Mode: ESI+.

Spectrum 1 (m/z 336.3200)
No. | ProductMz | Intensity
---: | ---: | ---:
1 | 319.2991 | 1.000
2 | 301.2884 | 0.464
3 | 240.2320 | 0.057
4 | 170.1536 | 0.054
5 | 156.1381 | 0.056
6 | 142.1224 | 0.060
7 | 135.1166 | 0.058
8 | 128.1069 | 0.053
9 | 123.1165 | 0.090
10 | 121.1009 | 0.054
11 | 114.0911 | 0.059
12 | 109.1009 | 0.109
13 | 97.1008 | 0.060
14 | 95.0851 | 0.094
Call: Low-mass fragments fit 135.1166 C10H15+, 128.1069 C7H14NO+, 123.1165 C9H15+, 121.1009 C9H13+, 114.0911 C6H12NO+, 109.1009 C8H13+, 97.1008 C7H13+, 95.0851 C7H11+. Retention 12.1 min.

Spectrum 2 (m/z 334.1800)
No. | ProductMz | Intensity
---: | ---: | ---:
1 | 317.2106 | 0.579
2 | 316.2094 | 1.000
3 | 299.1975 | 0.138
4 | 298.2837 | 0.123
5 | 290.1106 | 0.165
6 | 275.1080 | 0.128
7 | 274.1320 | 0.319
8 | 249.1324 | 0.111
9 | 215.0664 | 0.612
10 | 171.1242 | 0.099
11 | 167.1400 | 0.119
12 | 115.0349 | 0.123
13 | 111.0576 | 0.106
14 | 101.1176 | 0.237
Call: Losses from the precursor: C3H9N to 275.1080. Retention 33.2 min.

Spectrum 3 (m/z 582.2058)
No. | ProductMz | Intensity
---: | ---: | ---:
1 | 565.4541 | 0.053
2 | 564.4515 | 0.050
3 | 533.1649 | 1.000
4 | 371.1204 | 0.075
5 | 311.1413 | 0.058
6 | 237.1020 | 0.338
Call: Candidate ion formulas, none certain: C29H32N3O10+ (score 0.09, explains 59%). Retention 14.6 min.

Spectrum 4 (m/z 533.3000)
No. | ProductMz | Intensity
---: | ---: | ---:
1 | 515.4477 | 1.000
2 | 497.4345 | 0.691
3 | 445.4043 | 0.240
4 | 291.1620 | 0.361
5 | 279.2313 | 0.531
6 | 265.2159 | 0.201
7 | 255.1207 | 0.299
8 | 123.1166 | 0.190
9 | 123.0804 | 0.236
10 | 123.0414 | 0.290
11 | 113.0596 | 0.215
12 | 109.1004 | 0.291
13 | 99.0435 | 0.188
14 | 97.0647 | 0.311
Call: Low-mass fragments fit 123.1166 C9H15+, 123.0804 C8H11O+, 113.0596 C6H9O2+, 109.1004 C8H13+, 99.0435 C5H7O2+, 97.0647 C6H9O+. Retention 9.6 min.

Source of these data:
Species: Homo sapiens
Acquired on: LTQ Velos ETD
Preparation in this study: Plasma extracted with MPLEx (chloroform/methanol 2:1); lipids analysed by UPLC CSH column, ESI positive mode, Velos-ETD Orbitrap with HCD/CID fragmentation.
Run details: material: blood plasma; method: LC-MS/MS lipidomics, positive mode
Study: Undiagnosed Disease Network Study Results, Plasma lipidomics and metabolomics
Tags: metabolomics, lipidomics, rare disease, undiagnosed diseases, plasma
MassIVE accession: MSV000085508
